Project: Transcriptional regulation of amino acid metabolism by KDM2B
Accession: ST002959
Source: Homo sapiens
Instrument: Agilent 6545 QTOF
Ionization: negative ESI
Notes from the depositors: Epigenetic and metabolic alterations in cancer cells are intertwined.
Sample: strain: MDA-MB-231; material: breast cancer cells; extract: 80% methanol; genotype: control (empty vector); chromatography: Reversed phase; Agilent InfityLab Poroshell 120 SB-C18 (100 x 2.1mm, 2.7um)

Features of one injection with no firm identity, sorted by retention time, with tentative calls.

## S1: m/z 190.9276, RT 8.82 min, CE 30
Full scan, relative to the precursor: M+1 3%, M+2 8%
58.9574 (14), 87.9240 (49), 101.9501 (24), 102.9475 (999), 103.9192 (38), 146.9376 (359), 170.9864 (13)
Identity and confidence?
Likely inorganic or metal-containing ion.

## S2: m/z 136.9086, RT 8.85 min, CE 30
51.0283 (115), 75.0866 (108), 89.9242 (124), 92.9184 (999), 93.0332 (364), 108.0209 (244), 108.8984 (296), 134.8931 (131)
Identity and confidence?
Likely inorganic or metal-containing ion. This scan alone may not settle the call.

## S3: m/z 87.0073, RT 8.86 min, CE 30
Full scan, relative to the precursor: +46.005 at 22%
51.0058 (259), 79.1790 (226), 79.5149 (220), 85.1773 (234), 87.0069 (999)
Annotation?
Likely inorganic or metal-containing ion. This scan alone may not settle the call.

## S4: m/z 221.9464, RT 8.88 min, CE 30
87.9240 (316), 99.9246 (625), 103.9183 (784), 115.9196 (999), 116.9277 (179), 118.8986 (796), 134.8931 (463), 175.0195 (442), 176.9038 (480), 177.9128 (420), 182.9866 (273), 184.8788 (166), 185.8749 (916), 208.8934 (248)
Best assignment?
Likely inorganic or metal-containing ion.

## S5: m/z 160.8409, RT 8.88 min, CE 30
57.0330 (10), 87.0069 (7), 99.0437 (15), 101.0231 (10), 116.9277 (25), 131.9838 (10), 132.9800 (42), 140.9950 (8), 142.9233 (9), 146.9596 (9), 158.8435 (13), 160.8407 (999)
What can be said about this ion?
Likely inorganic or metal-containing ion.

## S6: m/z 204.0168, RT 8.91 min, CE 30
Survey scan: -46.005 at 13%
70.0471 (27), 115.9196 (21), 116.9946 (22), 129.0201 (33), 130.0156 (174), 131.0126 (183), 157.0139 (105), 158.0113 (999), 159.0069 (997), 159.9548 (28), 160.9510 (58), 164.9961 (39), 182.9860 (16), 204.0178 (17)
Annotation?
Mass differences fit CH2O2 to 158.0113, C2H2O3 to 130.0156.

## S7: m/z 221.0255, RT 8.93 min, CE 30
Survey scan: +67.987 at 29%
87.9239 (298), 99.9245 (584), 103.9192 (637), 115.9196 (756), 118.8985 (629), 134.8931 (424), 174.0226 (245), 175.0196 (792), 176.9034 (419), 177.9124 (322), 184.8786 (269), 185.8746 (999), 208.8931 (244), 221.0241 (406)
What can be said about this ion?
Mass differences fit CH2O2 to 175.0196.

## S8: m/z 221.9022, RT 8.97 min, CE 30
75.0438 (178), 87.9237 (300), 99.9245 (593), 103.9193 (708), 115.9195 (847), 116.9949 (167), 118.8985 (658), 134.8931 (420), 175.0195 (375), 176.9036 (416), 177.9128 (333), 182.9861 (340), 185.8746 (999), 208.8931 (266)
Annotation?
Likely inorganic or metal-containing ion.

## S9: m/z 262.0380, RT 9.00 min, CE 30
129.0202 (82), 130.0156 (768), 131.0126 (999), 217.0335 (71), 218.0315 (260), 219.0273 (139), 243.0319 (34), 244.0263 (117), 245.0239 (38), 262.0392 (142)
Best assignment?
Likely metal adduct ion.

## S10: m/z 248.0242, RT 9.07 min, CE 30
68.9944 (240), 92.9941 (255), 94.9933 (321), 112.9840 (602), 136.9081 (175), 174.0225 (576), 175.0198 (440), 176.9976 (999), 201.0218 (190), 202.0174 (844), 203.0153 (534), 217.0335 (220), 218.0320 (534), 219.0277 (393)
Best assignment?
Mass differences fit CH2O2 to 202.0174, C2H2O3 to 174.0225.

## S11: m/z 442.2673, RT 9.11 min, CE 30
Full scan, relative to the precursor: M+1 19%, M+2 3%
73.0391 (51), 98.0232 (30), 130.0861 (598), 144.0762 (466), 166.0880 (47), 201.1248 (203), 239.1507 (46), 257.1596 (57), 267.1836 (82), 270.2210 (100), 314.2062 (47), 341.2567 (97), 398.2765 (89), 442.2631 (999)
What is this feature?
C20H36N5O6-; most likely C20H37N5O6 as [M-H]-. No structure assigned.
Peak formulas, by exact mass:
  442.2631 C20H36N5O6- (precursor)
  314.2062 C15H28N3O4-
  267.1836 C18H23N2-
  257.1596 C11H21N4O3-
  201.1248 C12H15N3-•
  144.0762 C5H10N3O2-
  130.0861 C6H12NO2-
  98.0232 C4H4NO2-

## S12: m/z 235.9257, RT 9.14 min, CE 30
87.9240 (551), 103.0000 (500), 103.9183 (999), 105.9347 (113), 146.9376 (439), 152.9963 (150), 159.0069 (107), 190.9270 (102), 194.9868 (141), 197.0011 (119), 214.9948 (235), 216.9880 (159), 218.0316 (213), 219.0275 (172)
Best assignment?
Likely inorganic or metal-containing ion.

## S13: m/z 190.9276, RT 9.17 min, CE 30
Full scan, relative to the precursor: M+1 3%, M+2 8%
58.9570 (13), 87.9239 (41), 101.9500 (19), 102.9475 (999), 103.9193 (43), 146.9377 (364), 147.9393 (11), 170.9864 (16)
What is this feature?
Likely inorganic or metal-containing ion.

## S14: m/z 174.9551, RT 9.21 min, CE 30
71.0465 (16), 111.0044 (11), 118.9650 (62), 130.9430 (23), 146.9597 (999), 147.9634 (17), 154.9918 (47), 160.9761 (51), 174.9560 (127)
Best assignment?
Likely calcium adduct ion: CaC3H3O6-. This scan alone may not settle the call.

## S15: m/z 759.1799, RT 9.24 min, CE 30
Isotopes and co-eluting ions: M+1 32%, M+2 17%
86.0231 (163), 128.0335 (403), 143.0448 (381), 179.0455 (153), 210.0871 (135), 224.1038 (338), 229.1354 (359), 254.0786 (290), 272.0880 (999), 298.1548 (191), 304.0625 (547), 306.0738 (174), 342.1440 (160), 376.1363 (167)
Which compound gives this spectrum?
No confident match or formula.

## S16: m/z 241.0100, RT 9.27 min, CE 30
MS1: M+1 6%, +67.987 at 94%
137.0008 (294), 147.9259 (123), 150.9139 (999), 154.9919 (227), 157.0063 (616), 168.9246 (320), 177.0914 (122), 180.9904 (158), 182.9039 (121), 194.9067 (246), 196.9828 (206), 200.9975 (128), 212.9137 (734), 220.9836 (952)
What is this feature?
The ion is C6H4F7O2-.

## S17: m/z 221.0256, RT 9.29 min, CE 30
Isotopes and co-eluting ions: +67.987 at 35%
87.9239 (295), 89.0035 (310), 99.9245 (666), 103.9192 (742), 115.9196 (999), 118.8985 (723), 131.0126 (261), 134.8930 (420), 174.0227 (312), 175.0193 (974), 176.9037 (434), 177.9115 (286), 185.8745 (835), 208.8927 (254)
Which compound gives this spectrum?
Mass differences fit CH2O2 to 175.0193.

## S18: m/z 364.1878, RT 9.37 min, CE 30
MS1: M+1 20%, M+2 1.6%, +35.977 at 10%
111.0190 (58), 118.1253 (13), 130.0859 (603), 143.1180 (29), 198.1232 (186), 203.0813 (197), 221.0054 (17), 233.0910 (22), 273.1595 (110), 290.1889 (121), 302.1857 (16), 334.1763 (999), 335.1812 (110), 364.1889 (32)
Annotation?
The ion is C18H26N3O5-.

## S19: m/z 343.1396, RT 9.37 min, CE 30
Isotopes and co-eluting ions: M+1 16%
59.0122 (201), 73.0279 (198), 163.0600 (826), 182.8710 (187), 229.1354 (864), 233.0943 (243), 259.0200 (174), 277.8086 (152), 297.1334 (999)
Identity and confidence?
Best ion formula, uncertain: C16H23O8-.

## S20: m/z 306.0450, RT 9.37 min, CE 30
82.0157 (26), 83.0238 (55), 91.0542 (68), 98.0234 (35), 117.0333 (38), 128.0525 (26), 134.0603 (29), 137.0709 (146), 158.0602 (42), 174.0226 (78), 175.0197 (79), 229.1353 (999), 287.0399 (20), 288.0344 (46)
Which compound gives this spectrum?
Not annotated.

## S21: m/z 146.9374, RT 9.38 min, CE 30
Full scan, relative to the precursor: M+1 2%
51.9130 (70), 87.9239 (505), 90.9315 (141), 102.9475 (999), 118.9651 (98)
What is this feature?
Likely inorganic or metal-containing ion. This scan alone may not settle the call.

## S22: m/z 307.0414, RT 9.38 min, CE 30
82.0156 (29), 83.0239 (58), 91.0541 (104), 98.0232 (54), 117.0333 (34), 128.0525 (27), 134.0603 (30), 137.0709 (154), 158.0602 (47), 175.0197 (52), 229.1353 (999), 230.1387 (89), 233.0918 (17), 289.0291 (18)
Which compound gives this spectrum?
Unassigned.

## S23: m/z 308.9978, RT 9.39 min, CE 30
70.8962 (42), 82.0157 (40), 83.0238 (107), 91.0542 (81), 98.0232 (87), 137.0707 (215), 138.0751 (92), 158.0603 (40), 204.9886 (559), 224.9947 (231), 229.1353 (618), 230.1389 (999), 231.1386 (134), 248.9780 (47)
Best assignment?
The ion is C7H5F7NaO4-. This ion alone may not settle the call. Some main peaks are unassigned, so the spectrum may be mixed. The spectrum may be mixed.

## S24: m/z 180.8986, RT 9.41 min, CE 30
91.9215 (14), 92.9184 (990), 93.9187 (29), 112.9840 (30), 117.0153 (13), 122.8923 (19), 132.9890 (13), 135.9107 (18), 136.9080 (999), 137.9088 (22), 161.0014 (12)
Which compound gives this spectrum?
Likely inorganic or metal-containing ion.

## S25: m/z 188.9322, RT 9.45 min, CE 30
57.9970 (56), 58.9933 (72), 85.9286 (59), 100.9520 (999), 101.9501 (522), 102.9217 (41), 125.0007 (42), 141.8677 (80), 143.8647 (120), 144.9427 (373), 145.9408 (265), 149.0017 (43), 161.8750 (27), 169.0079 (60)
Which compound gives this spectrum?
Likely inorganic or metal-containing ion.

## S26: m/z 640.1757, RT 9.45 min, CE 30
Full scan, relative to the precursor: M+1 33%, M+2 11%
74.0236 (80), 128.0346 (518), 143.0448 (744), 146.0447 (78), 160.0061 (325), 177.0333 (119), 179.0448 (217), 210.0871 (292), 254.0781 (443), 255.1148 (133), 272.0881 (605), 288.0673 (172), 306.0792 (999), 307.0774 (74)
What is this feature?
Unknown.

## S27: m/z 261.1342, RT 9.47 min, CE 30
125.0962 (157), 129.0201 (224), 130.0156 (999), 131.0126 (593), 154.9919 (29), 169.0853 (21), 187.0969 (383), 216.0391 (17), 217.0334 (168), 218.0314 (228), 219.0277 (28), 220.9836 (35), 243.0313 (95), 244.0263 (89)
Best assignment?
Best ion formula, uncertain: C12H21O6-.

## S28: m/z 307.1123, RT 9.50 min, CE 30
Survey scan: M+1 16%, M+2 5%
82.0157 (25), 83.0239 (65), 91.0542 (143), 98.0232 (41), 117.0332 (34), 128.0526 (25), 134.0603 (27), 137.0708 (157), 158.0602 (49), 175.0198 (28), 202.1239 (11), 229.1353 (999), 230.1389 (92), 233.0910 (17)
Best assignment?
The ion is C15H19N2O3S-. This scan alone may not settle the call.

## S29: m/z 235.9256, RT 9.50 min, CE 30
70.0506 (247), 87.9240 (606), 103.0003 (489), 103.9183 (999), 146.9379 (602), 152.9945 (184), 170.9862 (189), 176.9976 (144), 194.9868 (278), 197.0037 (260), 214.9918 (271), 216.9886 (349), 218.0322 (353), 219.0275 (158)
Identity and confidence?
Likely inorganic or metal-containing ion.
